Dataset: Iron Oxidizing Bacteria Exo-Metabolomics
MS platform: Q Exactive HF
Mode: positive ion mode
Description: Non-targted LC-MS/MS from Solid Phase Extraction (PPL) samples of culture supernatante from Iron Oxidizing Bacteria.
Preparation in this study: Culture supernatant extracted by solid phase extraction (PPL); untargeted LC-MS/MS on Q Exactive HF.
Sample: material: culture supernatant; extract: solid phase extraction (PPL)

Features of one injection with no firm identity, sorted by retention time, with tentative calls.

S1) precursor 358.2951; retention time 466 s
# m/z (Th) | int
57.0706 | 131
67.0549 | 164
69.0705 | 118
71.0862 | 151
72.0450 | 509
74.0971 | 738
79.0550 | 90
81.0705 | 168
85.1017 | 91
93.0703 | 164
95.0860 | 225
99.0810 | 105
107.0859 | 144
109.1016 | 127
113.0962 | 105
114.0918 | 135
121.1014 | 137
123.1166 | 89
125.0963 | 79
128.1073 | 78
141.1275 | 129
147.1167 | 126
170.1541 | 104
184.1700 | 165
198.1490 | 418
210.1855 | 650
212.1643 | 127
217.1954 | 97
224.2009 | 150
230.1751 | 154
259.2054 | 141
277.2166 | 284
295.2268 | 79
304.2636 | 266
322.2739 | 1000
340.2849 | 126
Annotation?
Composition C20H40NO4+; not identified further.
Peak formulas, by exact mass: 340.2849: C20H38NO3+ loss of H2O | 304.2636: C20H34NO+ loss of 3 H2O | 295.2268: C18H31O3+ loss of C2H9NO | 277.2166: C18H29O2+ loss of C2H11NO2 | 230.1751: C12H24NO3+ loss of C8H16O | 224.2009: C14H26NO+ loss of C6H14O3 | 212.1643: C12H22NO2+ loss of C8H18O2 | 210.1855: C13H24NO+ loss of C7H16O3 | 198.1490: C11H20NO2+ loss of C9H20O2 | 184.1700: C11H22NO+ loss of C9H18O3 | 170.1541: C10H20NO+ loss of C10H20O3 | 147.1167: C11H15+ | 141.1275: C9H17O+ | 128.1073: C7H14NO+ | 125.0963: C8H13O+ | 123.1166: C9H15+ | 121.1014: C9H13+ | 114.0918: C6H12NO+ | 113.0962: C7H13O+ | 109.1016: C8H13+ | 107.0859: C8H11+ | 99.0810: C6H11O+ | 95.0860: C7H11+ | 93.0703: C7H9+ | 85.1017: C6H13+ | 81.0705: C6H9+ | 79.0550: C6H7+ | 74.0971: C4H12N+ | 72.0450: C3H6NO+ | 71.0862: C5H11+ | 69.0705: C5H9+ | 67.0549: C5H7+ | 57.0706: C4H9+

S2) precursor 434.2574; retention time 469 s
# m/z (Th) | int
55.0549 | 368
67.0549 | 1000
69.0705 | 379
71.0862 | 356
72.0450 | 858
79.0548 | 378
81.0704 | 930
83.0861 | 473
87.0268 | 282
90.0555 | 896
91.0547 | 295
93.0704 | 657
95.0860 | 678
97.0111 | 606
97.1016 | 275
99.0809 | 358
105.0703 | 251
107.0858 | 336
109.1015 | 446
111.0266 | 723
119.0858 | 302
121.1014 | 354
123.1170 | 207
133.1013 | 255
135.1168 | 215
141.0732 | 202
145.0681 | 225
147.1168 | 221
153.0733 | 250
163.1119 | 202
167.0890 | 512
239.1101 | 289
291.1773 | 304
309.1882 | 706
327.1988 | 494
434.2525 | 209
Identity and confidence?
Tentative composition C21H40NO6S+.
Peak formulas, by exact mass: 327.1988: C18H31O3S+ loss of C3H9NO3 | 309.1882: C18H29O2S+ loss of C3H11NO4 | 167.0890: C10H15S+ | 163.1119: C11H15O+ | 153.0733: C9H13S+ | 147.1168: C11H15+ | 145.0681: C7H13OS+ | 141.0732: C8H13S+ | 135.1168: C10H15+ | 133.1013: C10H13+ | 123.1170: C9H15+ | 121.1014: C9H13+ | 119.0858: C9H11+ | 111.0266: C6H7S+ | 109.1015: C8H13+ | 107.0858: C8H11+ | 105.0703: C8H9+ | 99.0809: C6H11O+ | 97.1016: C7H13+ | 97.0111: C5H5S+ | 95.0860: C7H11+ | 93.0704: C7H9+ | 91.0547: C7H7+ | 90.0555: C3H8NO2+ | 87.0268: C4H7S+ | 83.0861: C6H11+ | 81.0704: C6H9+ | 79.0548: C6H7+ | 72.0450: C3H6NO+ | 71.0862: C5H11+ | 69.0705: C5H9+ | 67.0549: C5H7+ | 55.0549: C4H7+

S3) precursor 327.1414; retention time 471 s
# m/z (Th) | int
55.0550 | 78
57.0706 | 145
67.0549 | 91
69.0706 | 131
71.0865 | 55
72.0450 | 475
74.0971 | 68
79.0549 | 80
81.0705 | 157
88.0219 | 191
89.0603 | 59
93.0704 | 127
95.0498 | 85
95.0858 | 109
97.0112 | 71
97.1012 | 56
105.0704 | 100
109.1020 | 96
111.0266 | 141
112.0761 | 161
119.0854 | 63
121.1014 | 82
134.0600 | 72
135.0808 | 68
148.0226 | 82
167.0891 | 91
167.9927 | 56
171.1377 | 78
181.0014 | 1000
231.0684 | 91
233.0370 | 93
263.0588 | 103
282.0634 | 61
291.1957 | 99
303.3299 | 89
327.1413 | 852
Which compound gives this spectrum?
Composition C14H24NaO7+; not identified further. This ion alone may not settle the call. Some main peaks are unassigned, so the spectrum may be mixed.
